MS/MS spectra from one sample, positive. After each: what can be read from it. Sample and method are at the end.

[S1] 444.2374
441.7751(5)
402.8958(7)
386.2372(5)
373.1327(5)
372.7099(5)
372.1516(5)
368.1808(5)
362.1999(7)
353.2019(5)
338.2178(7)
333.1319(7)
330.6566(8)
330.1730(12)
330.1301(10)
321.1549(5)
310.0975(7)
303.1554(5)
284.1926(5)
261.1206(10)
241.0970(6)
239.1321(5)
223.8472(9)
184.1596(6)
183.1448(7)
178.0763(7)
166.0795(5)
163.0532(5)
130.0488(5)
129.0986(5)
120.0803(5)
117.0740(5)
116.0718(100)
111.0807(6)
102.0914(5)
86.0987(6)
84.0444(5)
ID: Ion formula probably C25H34NO6+. Elutes at 4.1 min.

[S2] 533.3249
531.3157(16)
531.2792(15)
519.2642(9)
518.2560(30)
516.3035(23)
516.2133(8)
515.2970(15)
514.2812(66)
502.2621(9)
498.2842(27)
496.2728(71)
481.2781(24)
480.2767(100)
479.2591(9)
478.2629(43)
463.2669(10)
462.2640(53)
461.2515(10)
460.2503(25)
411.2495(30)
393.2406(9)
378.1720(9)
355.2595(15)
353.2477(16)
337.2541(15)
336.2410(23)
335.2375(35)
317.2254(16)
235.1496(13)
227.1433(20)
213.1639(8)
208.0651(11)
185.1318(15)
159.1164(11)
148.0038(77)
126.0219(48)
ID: Tentatively Taurocholic acid, CC(CCC(=O)NCCS(=O)(=O)O)C1CCC2C3C(O)CC4CC(O)CCC4(C)C3CC(O)C12C or a related isomer (C26H45NO7S, [M+NH4]+). Elutes at 4.2 min.
Peak assignments: 126.0219 = C2H8NO3S+; 159.1164 = C12H15+; 185.1318 = C14H17+; 213.1639 = C16H21+; 227.1433 = C16H19O+; 317.2254 = C16H33N2O2S+; 336.2410 = C19H32N2O3+•; 337.2541 = C24H33O+; 355.2595 = C19H35N2O4+; 393.2406 = C18H37N2O5S+; 411.2495 = C21H35N2O6+; 460.2503 = C23H40O7S+•; 480.2767 = C26H42NO5S+ (2 H2O + NH3 lost)

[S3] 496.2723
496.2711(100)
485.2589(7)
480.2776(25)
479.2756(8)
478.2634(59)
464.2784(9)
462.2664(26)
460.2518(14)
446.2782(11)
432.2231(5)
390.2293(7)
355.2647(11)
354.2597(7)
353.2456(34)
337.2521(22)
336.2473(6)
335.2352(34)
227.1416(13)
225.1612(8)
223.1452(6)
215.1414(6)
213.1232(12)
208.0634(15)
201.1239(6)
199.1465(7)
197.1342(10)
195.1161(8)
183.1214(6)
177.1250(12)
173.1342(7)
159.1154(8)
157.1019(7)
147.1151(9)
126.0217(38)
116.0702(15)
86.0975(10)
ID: Likely formula C26H41NO6S ([M+H]+, ion C26H42NO6S+). Elutes at 4.2 min.

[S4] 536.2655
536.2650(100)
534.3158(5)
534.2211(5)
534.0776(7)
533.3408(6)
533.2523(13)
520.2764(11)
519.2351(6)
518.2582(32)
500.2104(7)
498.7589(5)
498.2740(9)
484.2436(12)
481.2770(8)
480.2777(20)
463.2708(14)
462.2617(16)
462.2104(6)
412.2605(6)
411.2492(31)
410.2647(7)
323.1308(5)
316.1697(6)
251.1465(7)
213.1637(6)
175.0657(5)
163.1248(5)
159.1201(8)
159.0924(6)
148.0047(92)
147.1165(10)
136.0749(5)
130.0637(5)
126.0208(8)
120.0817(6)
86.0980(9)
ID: Likely formula C26H43NO7S ([M+Na]+, ion C26H43NNaO7S+). Elutes at 4.2 min.
Peak assignments: 120.0817 = C8H10N+; 130.0637 = C7H9NNa+; 136.0749 = C8H10NO+; 147.1165 = C11H15+; 148.0047 = C2H7NNaO3S+; 159.1201 = C9H19S+; 213.1637 = C16H21+; 251.1465 = C15H23OS+; 316.1697 = C17H27NNaOS+; 323.1308 = C17H23O4S+; 411.2492 = C24H36NaO4+; 536.2650 = C26H43NNaO7S+ (precursor)

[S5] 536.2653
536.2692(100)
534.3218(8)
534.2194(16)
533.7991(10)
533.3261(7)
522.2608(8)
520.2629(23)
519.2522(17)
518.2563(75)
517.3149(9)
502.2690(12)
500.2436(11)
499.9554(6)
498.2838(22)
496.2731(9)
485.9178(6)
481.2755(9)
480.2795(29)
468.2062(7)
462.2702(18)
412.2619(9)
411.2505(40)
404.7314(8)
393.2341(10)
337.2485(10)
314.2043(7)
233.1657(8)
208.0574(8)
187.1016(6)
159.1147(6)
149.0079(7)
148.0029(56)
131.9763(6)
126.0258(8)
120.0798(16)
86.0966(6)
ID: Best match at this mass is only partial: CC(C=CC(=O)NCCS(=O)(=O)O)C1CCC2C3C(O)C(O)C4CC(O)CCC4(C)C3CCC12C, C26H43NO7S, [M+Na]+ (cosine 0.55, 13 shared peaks). Losses from the precursor: H2O to 518.2563, 2 H2O to 500.2436. Small ions: 86.0966 C5H12N+. Elutes at 4.3 min.

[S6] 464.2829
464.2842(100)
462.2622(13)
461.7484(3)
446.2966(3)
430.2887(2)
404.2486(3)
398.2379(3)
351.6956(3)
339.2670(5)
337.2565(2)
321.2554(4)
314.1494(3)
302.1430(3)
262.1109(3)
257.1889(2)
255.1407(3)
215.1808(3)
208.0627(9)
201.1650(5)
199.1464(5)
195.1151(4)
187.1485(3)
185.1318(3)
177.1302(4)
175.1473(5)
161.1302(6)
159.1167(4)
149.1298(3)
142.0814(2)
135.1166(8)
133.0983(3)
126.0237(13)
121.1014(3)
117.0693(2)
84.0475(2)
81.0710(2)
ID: Composition C26H42NO4S+; not identified further. Elutes at 4.3 min.

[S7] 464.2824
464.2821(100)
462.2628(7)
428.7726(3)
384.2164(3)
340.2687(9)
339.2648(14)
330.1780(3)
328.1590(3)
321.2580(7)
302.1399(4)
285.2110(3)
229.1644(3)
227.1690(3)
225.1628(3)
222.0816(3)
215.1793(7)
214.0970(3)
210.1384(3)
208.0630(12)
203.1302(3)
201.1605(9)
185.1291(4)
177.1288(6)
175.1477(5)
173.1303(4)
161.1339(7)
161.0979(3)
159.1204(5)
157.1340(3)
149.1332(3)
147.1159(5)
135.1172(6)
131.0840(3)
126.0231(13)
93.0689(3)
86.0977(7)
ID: Composition C26H42NO4S+; not identified further. Elutes at 4.3 min.

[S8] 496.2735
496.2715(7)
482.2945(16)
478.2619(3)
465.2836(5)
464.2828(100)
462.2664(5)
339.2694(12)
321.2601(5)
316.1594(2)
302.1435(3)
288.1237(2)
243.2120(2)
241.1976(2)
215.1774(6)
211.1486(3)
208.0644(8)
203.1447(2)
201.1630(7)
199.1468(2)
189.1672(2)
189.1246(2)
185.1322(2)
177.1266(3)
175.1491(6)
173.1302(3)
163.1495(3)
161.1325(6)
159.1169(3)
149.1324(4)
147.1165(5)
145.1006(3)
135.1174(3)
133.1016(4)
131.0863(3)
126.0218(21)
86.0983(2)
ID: Composition C26H42NO6S+; not identified further. A better scan would help confirm this. Elutes at 4.3 min.

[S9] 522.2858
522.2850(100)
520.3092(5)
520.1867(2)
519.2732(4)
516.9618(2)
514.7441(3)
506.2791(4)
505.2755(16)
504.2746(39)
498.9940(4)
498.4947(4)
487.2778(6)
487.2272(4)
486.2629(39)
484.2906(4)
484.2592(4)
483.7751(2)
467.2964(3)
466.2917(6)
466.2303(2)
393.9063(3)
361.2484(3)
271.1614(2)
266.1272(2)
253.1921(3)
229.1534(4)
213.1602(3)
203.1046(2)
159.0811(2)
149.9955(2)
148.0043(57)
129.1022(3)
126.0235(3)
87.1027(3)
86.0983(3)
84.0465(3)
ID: Likely formula C26H45NO6S ([M+Na]+, ion C26H45NNaO6S+). Likely class: Steroids and steroid derivatives. Elutes at 4.3 min.
Peak assignments: 148.0043 = C2H7NNaO3S+; 159.0811 = C11H11O+; 203.1046 = C11H16NaO2+; 504.2746 = C26H43NNaO5S+ (H2O lost); 522.2850 = C26H45NNaO6S+ (precursor)
Possible structures for C26H45NO6S [M+Na]+ (probability): Taurodeoxycholic acid, CC(CCC(=O)NCCS(=O)(=O)O)C1CCC2C3CCC4CC(O)CCC4(C)C3CC(O)C12C 26%; Taurochenodeoxycholic acid, CC(CCC(=O)NCCS(=O)(=O)O)C1CCC2C3C(O)CC4CC(O)CCC4(C)C3CCC12C 6%; other 68%

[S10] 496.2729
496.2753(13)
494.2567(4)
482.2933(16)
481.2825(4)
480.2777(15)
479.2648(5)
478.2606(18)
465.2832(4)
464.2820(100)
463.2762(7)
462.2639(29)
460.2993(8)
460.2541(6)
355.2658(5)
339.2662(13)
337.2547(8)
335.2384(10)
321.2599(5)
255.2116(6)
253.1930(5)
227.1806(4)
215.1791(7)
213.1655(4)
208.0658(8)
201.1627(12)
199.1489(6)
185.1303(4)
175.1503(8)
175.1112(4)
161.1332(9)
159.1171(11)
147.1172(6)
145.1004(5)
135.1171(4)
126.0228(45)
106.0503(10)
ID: Composition C26H42NO6S+; not identified further. A better scan would help confirm this. Elutes at 4.4 min.

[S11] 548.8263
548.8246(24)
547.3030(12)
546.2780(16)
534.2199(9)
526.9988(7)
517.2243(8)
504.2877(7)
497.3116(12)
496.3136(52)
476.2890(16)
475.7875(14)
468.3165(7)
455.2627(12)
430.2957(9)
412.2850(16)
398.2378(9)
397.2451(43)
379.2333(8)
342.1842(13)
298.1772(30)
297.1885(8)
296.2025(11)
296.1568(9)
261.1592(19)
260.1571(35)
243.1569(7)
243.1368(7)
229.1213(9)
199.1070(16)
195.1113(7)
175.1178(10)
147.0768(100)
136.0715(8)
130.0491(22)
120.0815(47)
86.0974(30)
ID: Small ions: 147.0768 C5H11N2O3+, 130.0491 C5H8NO3+, 120.0815 C8H10N+. Often a marker: 120.0815 (phenylalanine immonium); isomers are possible. Elutes at 4.4 min.

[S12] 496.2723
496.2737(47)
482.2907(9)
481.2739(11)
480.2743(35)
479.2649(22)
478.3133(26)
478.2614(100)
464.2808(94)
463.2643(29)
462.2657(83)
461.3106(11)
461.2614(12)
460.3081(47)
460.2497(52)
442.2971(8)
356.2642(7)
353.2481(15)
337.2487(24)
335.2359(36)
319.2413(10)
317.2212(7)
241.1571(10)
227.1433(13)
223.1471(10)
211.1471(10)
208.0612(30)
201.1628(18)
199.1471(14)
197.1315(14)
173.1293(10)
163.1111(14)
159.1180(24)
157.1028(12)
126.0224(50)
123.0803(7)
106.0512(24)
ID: Composition C26H42NO6S+; not identified further. Elutes at 4.4 min.

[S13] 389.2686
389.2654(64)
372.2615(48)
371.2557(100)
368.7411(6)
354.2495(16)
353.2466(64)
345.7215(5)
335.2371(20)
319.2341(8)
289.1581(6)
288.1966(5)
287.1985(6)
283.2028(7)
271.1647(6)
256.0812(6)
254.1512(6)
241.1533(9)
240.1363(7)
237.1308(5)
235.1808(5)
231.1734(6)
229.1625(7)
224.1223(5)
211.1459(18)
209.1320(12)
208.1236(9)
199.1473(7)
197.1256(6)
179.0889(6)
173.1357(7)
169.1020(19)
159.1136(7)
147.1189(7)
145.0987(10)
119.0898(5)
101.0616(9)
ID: Losses from the precursor: 3 H2O to 335.2371. Small ions: 169.1020 C13H13+. Elutes at 4.4 min.

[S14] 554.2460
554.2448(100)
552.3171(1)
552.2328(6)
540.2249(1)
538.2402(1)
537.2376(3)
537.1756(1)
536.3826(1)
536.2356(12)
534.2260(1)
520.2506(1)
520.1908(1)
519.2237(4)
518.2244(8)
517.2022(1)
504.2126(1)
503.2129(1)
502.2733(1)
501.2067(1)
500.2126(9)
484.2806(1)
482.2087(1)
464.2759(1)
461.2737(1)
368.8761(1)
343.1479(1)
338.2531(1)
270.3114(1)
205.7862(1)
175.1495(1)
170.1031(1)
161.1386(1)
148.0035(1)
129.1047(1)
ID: Tentative formulas, best first: C27H37N3NaO8+ (51% of fragment height); C27H35F3N3O6+ (54% of fragment height). Losses from the precursor: H2O to 536.2356, 2 H2O to 518.2244. Elutes at 4.5 min.

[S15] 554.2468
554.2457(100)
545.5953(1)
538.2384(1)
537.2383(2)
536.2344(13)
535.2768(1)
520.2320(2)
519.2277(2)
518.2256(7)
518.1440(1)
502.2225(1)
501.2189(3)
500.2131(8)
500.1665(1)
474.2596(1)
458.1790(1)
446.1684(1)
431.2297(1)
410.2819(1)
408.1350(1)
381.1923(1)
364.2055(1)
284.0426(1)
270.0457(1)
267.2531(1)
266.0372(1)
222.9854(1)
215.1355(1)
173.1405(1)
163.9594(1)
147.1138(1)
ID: Tentative formulas, best first: C27H37N3NaO8+ (72% of fragment height); C30H34F2N3O5+ (73% of fragment height). Top candidate: [M+Na]+ of C27H37N3O8. Assuming C27H37N3NaO8+: assigned ions: 536.2344 C27H35N3NaO7+, 431.2297 C25H32N2NaO3+, 266.0372 C8H9N3NaO6+, 222.9854 C7H4NaO7+. Losses from the precursor: 2 H2O to 518.2256. Elutes at 4.5 min.

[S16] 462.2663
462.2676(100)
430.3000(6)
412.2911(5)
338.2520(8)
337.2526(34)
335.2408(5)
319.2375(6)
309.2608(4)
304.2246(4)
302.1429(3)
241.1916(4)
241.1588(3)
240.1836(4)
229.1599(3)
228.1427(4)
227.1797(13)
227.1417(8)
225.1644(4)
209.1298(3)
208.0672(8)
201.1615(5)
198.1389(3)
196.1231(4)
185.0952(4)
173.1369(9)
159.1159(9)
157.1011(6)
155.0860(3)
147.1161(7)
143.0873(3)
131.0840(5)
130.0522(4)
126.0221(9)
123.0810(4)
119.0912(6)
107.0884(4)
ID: Ion formula probably C26H40NO4S+. Elutes at 4.5 min.
Peak assignments: 123.0810 = C8H11O+; 126.0221 = C2H8NO3S+; 147.1161 = C11H15+; 155.0860 = C12H11+; 157.1011 = C12H13+; 173.1369 = C10H21S+; 225.1644 = C17H21+; 227.1797 = C17H23+; 229.1599 = C16H21O+; 241.1588 = C17H21O+; 302.1429 = C14H24NO4S+; 309.2608 = C20H37S+; 335.2408 = C21H35OS+; 337.2526 = C24H33O+; 338.2520 = C20H36NOS+; 462.2676 = C26H40NO4S+ (precursor)

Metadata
Sample origin: Mus musculus
Instrument: maXis
Preparation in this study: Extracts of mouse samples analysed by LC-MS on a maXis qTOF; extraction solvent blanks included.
Study design: Mouse liver samples from models of steatohepatitis progressing to hepatocellular carcinoma (MUP-uPA diet model and STAM model) with different immune-deficient genotypes. Metabolomics compares genotypes against wild type.
Data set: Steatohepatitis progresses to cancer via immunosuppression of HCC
Tags: HCC, NAFLD, NASH
